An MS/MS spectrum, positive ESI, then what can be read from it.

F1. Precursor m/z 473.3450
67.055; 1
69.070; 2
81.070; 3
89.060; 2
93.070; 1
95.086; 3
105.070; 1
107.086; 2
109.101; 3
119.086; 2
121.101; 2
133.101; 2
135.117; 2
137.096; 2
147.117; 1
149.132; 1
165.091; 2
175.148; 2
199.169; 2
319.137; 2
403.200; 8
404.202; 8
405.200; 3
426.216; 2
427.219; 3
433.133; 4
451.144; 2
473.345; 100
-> Composition C24H50NaO7+; not identified further. Class: Organooxygen compounds. Another ion of the same compound would help confirm this. Retention time: 6.0 min.
Fragment ions: 67.055: C5H7+; 69.070: C5H9+; 81.070: C6H9+; 93.070: C7H9+; 95.086: C7H11+; 105.070: C8H9+; 107.086: C8H11+; 109.101: C8H13+; 119.086: C9H11+; 121.101: C9H13+; 135.117: C10H15+; 137.096: C9H13O+; 147.117: C11H15+; 149.132: C11H17+; 165.091: C10H13O2+; 175.148: C13H19+; 199.169: C12H23O2+; 473.345: C24H50NaO7+ (precursor)

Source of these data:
Sample origin: Homo sapiens
Instrument: Q Exactive
Study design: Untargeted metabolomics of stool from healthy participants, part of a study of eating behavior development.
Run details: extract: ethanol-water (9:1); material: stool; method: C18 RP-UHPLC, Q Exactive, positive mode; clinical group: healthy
Dataset: SEED Group - Eating behavior development in infants
Accession: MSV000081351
